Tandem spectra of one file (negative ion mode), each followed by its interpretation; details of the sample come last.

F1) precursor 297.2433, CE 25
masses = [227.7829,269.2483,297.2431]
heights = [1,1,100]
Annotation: Best ion formula, uncertain: C18H33O3-. This scan alone may not settle the call. Observed at 2.6 min.
Peak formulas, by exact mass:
  269.2483 C17H33O2- (CO lost)
  297.2431 C18H33O3- (precursor)

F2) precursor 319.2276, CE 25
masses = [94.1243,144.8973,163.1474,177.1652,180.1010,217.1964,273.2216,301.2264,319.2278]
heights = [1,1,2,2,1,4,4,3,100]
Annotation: Best ion formula, uncertain: C20H31O3-. Observed at 2.3 min.
Peak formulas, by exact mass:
  177.1652 C13H21-
  217.1964 C16H25-
  273.2216 C19H29O- (CH2O2 lost)
  319.2278 C20H31O3- (precursor)

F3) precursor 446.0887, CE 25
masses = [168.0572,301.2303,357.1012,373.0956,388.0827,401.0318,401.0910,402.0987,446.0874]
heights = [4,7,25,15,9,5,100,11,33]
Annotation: Losses from the precursor: CO2 to 402.0987. Candidate ion formulas, none certain: C24H16NO8- (score 0.85, explains 74%). Top candidate: [M-H]- of C24H17NO8. If C24H16NO8-: fragment formulas: 402.0987 C23H16NO6-, 388.0827 C22H14NO6-. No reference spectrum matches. Observed at 2.0 min.

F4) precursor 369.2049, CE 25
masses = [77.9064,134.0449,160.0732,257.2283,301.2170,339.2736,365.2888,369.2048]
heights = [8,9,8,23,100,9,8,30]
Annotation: A weak lead: FA 20:5, C20H30O2, [M-H+HCOONa]-. Another ion of the same compound would help confirm this. Observed at 2.5 min.
Peak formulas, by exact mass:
  301.2170 C20H29O2- (CHNaO2 lost)
  369.2048 C21H30NaO4- (precursor)

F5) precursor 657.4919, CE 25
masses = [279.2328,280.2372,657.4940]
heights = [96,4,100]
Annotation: No formula scored well. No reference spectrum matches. Observed at 2.3 min.

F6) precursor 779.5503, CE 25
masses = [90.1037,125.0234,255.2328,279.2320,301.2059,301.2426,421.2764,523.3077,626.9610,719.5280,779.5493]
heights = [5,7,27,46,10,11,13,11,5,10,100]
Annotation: Losses from the precursor: C2H4O2 to 719.5280. No formula scored well. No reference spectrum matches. Observed at 2.5 min.

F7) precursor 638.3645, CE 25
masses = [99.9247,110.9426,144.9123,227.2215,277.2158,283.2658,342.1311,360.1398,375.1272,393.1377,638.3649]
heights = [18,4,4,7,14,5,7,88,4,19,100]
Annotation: No formula scored well. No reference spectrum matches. Observed at 2.6 min.

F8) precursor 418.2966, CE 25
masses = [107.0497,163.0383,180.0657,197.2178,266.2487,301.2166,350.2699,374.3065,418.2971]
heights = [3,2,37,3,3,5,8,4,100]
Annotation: [M-H]- of C25H41NO4; probably Tyr-C16:0, CCCCCCCCCCCCCCCC(=O)NC(Cc1ccc(O)cc1)C(=O)O or a near isomer. Observed at 2.3 min.
Peak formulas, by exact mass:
  107.0497 C7H7O-
  180.0657 C9H10NO3-
  266.2487 C17H32NO-
  301.2166 C20H29O2-
  350.2699 C21H36NO3- (C4H4O lost)
  374.3065 C24H40NO2- (CO2 lost)
  418.2971 C25H40NO4- (precursor)
Possible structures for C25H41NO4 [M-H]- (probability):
  Tyr-C16:0, CCCCCCCCCCCCCCCC(=O)NC(Cc1ccc(O)cc1)C(=O)O 82%
  not listed 18%

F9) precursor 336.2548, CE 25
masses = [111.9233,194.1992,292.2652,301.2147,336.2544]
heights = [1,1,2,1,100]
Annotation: Best ion formula, uncertain: C20H34NO3-. Observed at 2.0 min.

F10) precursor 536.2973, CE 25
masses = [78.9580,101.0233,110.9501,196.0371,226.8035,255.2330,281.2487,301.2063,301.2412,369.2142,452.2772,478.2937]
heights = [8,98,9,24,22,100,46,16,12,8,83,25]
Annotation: No formula scored well. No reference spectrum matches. Observed at 2.2 min.

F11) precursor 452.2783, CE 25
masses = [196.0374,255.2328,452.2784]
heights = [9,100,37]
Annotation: Probably LPE 16:0, C21H44NO7P, as [M-H]-. Observed at 2.1 min.
Peak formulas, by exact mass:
  196.0374 C5H11NO5P-
  255.2328 C16H31O2-
  452.2784 C21H43NO7P- (precursor)

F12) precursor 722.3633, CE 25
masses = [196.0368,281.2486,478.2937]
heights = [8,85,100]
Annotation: No formula scored well. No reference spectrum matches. Observed at 2.2 min.

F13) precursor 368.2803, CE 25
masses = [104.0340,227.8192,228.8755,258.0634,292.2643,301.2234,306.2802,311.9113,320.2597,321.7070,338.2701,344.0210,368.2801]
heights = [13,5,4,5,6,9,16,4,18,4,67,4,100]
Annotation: Best ion formula, uncertain: C21H38NO4-. The call may need more than this one scan. Observed at 2.3 min.
Peak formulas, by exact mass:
  292.2643 C19H34NO- (C2H4O3 lost)
  306.2802 C20H36NO- (CH2O3 lost)
  320.2597 C20H34NO2- (CH4O2 lost)
  338.2701 C20H36NO3- (CH2O lost)
  368.2801 C21H38NO4- (precursor)

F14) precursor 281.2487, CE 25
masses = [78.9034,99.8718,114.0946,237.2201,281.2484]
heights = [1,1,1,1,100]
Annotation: Best ion formula, uncertain: C18H33O2-. May be an in-source fragment. Observed at 2.3 min.

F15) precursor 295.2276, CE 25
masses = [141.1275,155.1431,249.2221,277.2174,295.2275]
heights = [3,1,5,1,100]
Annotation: The ion is C18H31O3-. Likely class: Fatty Acyls. This scan alone may not settle the call. Observed at 2.3 min.
Peak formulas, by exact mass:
  141.1275 C9H17O-
  155.1431 C10H19O-
  249.2221 C17H29O- (CH2O2 lost)
  277.2174 C18H29O2- (H2O lost)
  295.2275 C18H31O3- (precursor)

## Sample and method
Organism or sample type: Mus musculus
Mass spectrometer: Thermo Q Exactive Plus Orbitrap
Treatment: 24 h fasting then N-acetylcysteine
Time: 3 h NAC
Method: negative mode, reversed phase C18
Genotype: wild type
Material: liver
Data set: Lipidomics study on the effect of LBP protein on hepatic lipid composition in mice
